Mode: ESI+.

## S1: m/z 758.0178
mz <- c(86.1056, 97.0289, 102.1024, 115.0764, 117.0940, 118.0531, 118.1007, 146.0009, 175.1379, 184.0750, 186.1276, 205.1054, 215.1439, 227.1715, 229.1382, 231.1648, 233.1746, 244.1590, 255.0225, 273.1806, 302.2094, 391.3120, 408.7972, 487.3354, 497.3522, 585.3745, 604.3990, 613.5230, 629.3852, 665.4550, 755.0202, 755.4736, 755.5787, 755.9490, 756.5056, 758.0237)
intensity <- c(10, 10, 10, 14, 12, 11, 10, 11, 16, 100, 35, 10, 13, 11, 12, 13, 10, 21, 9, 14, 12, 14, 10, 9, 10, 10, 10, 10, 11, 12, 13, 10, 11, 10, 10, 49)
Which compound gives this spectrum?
By mass alone: 102.1024 C4H12N3+, 97.0289 C5H5O2+. No formula scored well. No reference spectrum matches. Retention time: 9.8 min.

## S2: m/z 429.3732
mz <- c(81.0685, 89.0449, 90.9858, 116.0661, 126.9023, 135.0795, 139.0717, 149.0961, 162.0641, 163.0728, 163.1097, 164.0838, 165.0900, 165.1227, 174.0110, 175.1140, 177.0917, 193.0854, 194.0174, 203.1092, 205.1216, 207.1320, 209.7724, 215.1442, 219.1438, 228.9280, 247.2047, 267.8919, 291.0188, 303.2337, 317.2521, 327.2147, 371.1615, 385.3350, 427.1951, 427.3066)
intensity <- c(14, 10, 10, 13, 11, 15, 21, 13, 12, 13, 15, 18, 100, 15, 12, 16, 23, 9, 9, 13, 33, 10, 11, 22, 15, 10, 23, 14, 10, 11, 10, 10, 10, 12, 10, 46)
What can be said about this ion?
Composition C29H49O2+; not identified further. Retention time: 11.9 min.

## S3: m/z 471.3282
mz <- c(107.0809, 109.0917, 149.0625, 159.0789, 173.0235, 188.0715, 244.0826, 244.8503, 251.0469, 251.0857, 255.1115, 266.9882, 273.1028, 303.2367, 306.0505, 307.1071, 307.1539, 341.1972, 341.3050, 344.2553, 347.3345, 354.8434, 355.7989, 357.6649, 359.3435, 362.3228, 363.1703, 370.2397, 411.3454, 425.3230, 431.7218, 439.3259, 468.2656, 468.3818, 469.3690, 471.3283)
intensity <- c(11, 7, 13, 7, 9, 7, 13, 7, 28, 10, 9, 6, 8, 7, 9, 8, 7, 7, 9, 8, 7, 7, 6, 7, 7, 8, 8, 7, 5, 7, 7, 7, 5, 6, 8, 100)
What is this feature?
Neutral losses: CH2O2 to 425.3230. By mass alone: 107.0809 C3H11N2O2+. No formula scored well. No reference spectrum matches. Retention time: 8.7 min.

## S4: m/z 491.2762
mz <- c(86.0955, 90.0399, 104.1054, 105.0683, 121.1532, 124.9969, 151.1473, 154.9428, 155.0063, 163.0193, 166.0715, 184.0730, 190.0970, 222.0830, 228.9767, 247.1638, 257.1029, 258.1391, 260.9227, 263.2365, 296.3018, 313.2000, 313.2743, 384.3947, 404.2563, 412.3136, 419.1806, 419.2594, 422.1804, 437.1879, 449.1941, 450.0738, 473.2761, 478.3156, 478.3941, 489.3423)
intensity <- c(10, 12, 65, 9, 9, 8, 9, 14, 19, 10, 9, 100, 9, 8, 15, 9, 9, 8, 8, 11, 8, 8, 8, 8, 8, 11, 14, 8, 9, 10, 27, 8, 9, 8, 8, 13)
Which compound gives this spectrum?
By mass alone: 151.1473 C11H19+, 86.0955 C5H12N+. No formula scored well. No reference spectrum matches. Retention time: 6.8 min.

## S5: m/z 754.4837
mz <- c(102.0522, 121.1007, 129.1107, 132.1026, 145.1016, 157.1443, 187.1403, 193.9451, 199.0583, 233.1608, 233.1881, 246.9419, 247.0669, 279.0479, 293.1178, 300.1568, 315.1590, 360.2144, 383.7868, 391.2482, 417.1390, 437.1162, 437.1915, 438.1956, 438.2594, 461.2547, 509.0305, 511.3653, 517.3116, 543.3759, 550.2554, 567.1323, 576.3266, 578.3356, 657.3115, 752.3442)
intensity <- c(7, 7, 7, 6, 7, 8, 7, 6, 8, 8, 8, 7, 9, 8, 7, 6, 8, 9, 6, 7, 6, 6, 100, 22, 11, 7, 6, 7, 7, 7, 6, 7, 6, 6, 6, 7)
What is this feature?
By mass alone: 157.1443 C7H17N4+, 145.1016 C11H13+, 132.1026 C6H14NO2+, 121.1007 C9H13+. No formula scored well. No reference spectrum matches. Retention time: 6.2 min.

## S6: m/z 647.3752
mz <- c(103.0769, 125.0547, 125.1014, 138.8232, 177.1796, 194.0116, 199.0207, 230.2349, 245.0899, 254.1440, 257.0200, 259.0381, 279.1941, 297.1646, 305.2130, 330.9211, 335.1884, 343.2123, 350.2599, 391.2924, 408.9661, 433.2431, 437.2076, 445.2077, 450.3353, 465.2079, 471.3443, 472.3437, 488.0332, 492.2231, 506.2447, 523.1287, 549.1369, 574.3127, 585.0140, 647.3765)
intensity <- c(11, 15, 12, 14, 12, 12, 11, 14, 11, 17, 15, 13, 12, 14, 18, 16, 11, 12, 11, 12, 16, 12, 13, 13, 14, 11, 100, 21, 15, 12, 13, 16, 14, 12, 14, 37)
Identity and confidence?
Ion formula probably C34H56NaO10+. Retention time: 6.7 min.

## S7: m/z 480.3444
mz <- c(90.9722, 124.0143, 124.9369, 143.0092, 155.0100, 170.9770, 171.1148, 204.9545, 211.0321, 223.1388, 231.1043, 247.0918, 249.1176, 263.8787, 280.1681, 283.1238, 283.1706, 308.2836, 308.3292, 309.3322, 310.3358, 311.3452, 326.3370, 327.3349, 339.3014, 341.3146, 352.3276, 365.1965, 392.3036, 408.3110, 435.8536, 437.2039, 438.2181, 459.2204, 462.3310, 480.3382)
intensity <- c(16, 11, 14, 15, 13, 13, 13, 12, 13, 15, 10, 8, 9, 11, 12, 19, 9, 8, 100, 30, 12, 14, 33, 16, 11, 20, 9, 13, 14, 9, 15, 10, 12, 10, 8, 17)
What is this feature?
Ion formula probably C24H51NO6P+. Retention time: 8.0 min.

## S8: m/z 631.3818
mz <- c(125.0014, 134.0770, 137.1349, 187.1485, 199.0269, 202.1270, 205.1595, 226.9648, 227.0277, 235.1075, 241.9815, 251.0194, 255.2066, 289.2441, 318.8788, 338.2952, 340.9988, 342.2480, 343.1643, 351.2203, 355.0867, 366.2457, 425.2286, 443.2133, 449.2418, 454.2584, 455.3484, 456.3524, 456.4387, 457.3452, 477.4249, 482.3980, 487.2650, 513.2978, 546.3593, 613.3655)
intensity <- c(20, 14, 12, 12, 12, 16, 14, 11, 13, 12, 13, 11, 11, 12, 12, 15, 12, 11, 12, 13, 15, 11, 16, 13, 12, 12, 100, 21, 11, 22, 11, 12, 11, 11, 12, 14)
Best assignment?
Ion formula probably C34H56NaO9+. This scan alone may not settle the call. Retention time: 7.6 min.

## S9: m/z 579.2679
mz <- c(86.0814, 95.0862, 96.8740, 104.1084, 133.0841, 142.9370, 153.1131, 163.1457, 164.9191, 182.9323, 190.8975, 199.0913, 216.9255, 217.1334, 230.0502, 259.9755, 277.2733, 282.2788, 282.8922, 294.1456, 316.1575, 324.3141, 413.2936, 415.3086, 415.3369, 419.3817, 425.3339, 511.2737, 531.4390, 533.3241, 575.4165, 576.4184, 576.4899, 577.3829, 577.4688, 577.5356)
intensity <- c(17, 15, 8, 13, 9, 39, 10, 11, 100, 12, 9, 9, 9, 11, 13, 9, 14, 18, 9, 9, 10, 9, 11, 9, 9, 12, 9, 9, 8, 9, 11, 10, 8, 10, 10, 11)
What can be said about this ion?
By mass alone: 153.1131 C7H13N4+, 95.0862 C7H11+. No formula scored well. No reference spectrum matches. Retention time: 10.6 min.

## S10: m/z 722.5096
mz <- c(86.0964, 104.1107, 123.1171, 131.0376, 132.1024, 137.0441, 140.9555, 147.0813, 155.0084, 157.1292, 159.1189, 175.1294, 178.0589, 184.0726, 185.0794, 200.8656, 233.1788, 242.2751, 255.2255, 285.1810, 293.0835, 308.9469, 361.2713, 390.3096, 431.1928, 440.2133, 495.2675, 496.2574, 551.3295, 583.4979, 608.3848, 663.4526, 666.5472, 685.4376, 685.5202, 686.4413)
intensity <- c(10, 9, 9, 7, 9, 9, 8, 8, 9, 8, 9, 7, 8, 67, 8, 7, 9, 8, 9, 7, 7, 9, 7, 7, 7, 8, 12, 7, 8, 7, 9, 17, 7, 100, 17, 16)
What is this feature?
Ion formula probably C41H73NO7P+. Some main peaks are unassigned, so the spectrum may be mixed. Retention time: 9.7 min.

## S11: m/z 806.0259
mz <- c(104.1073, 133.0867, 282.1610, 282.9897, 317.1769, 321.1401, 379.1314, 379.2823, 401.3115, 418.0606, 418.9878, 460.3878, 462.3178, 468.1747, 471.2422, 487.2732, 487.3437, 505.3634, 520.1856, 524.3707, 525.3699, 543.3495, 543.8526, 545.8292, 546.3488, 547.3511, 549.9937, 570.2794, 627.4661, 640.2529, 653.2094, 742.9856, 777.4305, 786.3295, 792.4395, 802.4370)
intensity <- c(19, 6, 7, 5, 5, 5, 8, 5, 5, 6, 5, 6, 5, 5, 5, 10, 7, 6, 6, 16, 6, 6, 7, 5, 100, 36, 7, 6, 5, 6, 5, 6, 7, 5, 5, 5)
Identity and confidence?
By mass alone: 133.0867 C6H13O3+, 104.1073 C5H14NO+. Often a marker: 104.1073 (choline); isomers are possible. No formula scored well. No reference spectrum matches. Retention time: 7.5 min.

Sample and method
Organism: Mus musculus
Acquired on: maXis
Study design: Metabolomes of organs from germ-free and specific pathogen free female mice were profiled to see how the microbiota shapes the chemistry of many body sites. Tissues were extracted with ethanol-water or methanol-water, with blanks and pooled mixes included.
This injection: extract: methanol-water (1:1); health: healthy; sex: female; genotype: germ free; method: extraction methanol-water (1:1); C18 positive ESI
Title: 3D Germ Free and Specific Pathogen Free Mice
